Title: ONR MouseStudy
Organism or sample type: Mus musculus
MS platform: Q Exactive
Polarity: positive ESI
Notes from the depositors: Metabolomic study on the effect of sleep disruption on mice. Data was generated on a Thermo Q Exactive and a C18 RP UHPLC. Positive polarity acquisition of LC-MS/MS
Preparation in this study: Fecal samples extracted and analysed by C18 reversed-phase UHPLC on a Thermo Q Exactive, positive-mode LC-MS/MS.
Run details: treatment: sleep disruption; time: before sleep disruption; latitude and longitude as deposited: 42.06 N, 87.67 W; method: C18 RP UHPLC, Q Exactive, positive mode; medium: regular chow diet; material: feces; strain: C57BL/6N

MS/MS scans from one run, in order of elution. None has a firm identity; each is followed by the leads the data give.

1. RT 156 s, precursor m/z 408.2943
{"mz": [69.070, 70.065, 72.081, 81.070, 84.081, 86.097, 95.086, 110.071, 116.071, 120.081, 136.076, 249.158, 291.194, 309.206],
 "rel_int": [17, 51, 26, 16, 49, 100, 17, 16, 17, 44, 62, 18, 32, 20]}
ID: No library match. Candidate ion formulas, none certain: C20H42NO7+ (96% of fragment height). Low-mass fragments fit 120.081 C8H10N+, 86.097 C5H12N+, 84.081 C5H10N+, 72.081 C4H10N+, 70.065 C4H8N+.

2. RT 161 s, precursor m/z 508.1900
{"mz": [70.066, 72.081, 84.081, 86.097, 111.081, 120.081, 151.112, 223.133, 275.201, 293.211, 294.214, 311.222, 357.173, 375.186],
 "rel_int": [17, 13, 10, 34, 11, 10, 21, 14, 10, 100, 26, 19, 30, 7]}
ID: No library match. Formula: undetermined. Low-mass fragments fit 120.081 C8H10N+, 86.097 C5H12N+, 84.081 C5H10N+, 72.081 C4H10N+, 70.066 C4H8N+.

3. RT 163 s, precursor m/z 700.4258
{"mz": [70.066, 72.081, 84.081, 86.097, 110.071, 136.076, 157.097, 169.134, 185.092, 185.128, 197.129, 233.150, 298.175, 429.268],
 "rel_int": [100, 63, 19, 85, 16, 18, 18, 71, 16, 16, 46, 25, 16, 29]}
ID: Ion C32H58N7O10+, likely [M+H]+ of C32H57N7O10; structure open. A better scan would help confirm this.

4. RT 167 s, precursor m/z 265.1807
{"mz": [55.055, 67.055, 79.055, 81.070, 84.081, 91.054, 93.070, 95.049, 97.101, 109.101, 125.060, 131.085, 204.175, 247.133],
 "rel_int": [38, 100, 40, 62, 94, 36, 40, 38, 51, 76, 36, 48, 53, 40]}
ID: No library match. Formula: undetermined. Low-mass fragments fit 109.101 C8H13+, 97.101 C7H13+, 84.081 C5H10N+, 81.070 C6H9+, 67.055 C5H7+.

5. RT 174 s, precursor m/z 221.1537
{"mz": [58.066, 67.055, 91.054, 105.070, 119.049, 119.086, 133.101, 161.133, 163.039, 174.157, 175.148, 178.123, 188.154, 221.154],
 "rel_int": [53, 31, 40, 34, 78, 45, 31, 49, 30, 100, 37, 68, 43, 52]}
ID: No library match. Formula: undetermined. Losses from the precursor: CH2O2 to 175.148, C2H4O2 to 161.133. Low-mass fragments fit 161.133 C12H17+, 119.086 C9H11+, 105.070 C8H9+, 91.054 C7H7+, 58.066 C3H8N+.

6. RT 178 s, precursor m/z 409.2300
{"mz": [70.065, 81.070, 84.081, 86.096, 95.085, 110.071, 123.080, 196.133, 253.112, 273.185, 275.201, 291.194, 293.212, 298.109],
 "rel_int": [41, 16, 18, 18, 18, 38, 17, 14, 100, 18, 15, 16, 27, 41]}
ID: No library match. Formula: undetermined. Low-mass fragments fit 95.085 C7H11+, 86.096 C5H12N+, 84.081 C5H10N+, 81.070 C6H9+, 70.065 C4H8N+.

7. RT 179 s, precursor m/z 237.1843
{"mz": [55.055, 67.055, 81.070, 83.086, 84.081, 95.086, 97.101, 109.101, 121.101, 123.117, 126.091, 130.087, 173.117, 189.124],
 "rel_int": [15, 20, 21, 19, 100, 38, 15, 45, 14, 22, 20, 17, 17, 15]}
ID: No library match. Formula: undetermined. Low-mass fragments fit 123.117 C9H15+, 109.101 C8H13+, 95.086 C7H11+, 81.070 C6H9+, 67.055 C5H7+.

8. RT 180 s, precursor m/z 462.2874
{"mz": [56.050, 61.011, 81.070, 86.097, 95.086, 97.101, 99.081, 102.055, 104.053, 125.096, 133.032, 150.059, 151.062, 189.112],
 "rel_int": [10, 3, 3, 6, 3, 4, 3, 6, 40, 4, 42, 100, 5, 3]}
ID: Ion formula probably C23H44NO6S+.

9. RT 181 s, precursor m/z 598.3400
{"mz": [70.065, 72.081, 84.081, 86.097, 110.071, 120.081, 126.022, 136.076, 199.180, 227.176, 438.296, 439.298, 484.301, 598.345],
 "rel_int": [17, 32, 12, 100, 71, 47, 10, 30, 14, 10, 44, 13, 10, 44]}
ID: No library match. Formula: undetermined. Low-mass fragments fit 120.081 C8H10N+, 86.097 C5H12N+, 84.081 C5H10N+, 72.081 C4H10N+, 70.065 C4H8N+.

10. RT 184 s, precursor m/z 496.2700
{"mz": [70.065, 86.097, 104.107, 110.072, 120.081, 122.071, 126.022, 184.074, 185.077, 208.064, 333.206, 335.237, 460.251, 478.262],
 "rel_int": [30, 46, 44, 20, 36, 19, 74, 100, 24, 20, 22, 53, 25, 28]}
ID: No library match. Candidate ion formulas, none certain: C24H43NNaO6S+ (100% of fragment height). Losses from the precursor: H2O to 478.262, 2 H2O to 460.251. Low-mass fragments fit 120.081 C8H10N+, 104.107 C5H14NO+, 86.097 C5H12N+, 70.065 C4H8N+.

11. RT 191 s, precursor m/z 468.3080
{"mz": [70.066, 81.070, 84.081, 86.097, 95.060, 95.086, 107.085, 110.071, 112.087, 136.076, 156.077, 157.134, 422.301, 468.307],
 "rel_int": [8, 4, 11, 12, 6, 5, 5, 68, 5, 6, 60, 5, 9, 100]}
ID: Ion formula probably C24H42N3O6+. Another ion of the same compound would help confirm this.

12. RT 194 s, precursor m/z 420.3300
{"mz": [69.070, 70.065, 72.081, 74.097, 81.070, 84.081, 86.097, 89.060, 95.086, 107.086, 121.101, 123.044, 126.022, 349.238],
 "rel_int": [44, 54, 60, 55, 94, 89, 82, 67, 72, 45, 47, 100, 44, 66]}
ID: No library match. Formula: undetermined. Low-mass fragments fit 95.086 C7H11+, 89.060 C4H9O2+, 86.097 C5H12N+, 84.081 C5H10N+, 81.070 C6H9+.

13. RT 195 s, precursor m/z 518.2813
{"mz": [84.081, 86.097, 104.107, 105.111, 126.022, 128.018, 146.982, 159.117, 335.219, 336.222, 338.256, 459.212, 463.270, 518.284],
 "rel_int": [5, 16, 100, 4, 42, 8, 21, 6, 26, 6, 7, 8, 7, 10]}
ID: Ion C23H46NNaO8P+, likely [M+Na]+ of C23H46NO8P; structure open. Likely class: Glycerophospholipids.

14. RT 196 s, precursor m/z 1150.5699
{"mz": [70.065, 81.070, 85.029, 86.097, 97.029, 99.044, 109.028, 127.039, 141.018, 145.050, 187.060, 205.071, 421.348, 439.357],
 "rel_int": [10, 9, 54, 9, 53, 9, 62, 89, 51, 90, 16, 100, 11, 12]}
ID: Ion formula probably C55H89O25+. The selected precursor is its M+1 isotope peak.

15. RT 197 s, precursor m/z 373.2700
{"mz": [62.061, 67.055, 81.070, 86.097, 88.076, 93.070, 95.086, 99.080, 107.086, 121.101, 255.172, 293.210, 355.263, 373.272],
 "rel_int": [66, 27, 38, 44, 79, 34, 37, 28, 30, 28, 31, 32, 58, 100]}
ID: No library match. Formula: undetermined. Low-mass fragments fit 95.086 C7H11+, 88.076 C4H10NO+, 86.097 C5H12N+, 81.070 C6H9+, 62.061 C2H8NO+.

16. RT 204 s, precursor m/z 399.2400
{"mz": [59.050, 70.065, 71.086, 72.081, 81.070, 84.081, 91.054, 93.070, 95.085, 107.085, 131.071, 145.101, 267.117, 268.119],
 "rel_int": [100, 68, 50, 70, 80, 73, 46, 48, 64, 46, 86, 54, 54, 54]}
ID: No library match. Candidate ion formulas, none certain: C22H31N4O3+ (91% of fragment height). Low-mass fragments fit 84.081 C5H10N+, 81.070 C6H9+, 72.081 C4H10N+, 70.065 C4H8N+, 59.050 C3H7O+.

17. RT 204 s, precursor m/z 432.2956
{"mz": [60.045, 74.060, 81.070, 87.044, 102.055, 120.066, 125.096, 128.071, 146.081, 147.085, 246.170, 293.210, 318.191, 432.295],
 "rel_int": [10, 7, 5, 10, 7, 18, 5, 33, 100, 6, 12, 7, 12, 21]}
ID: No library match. Candidate ion formulas, none certain: C22H42NO7+ (85% of fragment height). Top candidate: [M+H]+ of C22H41NO7. Under C22H42NO7+: fragments: 246.170 C12H24NO4+, 146.081 C6H12NO3+, 128.071 C6H10NO2+, 120.066 C4H10NO3+.

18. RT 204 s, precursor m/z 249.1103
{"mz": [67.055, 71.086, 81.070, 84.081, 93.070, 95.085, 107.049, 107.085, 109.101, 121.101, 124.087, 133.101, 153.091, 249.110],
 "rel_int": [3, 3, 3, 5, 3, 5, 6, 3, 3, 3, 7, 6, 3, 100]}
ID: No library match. Formula: undetermined. Low-mass fragments fit 107.085 C8H11+, 95.085 C7H11+, 84.081 C5H10N+, 81.070 C6H9+, 67.055 C5H7+.

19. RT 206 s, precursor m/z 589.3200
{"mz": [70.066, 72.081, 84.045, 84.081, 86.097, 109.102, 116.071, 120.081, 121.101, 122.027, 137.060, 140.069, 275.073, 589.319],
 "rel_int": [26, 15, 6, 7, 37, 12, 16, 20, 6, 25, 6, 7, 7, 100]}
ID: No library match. Formula: undetermined. Low-mass fragments fit 120.081 C8H10N+, 116.071 C5H10NO2+, 86.097 C5H12N+, 72.081 C4H10N+, 70.066 C4H8N+.

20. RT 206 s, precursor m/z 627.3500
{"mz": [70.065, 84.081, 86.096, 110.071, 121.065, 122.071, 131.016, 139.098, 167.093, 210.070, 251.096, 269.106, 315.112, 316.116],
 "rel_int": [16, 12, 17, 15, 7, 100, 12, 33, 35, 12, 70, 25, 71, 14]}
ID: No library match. Formula: undetermined. Low-mass fragments fit 86.096 C5H12N+, 84.081 C5H10N+, 70.065 C4H8N+.

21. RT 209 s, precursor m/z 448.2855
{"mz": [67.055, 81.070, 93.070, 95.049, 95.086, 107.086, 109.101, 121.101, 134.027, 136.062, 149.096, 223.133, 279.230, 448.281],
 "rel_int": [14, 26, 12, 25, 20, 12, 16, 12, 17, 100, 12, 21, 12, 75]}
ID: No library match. Formula: undetermined. Low-mass fragments fit 109.101 C8H13+, 107.086 C8H11+, 95.086 C7H11+, 81.070 C6H9+, 67.055 C5H7+.

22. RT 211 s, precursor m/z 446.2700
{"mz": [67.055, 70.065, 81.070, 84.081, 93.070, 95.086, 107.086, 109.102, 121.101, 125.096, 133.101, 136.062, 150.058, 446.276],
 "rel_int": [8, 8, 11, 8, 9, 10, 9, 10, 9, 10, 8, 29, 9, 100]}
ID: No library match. Formula: undetermined. Low-mass fragments fit 109.102 C8H13+, 107.086 C8H11+, 95.086 C7H11+, 93.070 C7H9+, 81.070 C6H9+.

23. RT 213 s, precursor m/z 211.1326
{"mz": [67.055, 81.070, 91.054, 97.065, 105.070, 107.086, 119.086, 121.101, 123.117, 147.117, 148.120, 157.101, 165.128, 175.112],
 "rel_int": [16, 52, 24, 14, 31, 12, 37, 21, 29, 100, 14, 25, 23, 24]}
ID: Peaks explained: 147.117 C11H15+, 119.086 C9H11+, 81.070 C6H9+. Tentatively the lipid FA 12:2;O2 (C12H20O4, [M+H-H2O]+).

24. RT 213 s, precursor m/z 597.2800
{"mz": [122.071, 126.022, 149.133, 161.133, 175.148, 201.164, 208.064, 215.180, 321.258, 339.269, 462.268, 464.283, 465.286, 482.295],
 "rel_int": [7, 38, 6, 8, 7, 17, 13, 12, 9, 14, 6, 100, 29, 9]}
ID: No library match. Formula: undetermined. Low-mass fragments fit 161.133 C12H17+, 149.133 C11H17+.

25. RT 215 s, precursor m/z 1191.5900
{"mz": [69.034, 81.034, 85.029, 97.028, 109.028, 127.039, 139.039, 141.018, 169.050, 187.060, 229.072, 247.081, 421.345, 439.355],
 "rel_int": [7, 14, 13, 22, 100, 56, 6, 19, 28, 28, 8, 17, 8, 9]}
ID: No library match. Formula: undetermined. Low-mass fragments fit 85.029 C4H5O2+.

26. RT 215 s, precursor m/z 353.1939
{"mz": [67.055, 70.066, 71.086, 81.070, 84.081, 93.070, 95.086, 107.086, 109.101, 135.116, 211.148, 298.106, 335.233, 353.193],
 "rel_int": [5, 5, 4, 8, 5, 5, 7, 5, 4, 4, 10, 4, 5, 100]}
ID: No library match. Formula: undetermined. Low-mass fragments fit 95.086 C7H11+, 93.070 C7H9+, 84.081 C5H10N+, 81.070 C6H9+, 67.055 C5H7+.

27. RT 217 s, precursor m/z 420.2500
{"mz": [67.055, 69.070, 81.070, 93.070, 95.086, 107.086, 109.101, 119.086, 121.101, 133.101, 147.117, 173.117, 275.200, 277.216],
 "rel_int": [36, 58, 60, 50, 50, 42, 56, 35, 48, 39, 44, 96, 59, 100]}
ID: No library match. Candidate ion formulas, none certain: C20H39NO6P+ (100% of fragment height); C22H34N3O5+ (100% of fragment height). Low-mass fragments fit 109.101 C8H13+, 95.086 C7H11+, 93.070 C7H9+, 81.070 C6H9+, 69.070 C5H9+.

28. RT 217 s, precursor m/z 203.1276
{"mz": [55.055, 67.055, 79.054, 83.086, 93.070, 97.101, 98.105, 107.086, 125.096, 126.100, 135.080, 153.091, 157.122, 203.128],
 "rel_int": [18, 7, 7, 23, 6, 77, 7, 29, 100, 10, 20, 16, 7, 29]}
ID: Tentatively COC(=O)CCCCCCCC(=O)O (C10H18O4, [M+H]+).
Chance of each structure for C10H18O4 [M+H]+: COC(=O)CCCCCCCC(=O)O, p=66%; Sebacic acid, O=C(O)CCCCCCCCC(=O)O, p=9%; none of these, p=25%

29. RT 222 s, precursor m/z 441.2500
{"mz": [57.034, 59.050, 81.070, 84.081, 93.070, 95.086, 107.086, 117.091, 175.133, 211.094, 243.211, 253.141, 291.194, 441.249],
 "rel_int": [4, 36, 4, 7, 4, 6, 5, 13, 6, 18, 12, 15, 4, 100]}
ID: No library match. Candidate ion formulas, none certain: C24H33N4O4+ (100% of fragment height). Low-mass fragments fit 107.086 C8H11+, 95.086 C7H11+, 84.081 C5H10N+, 81.070 C6H9+, 59.050 C3H7O+.
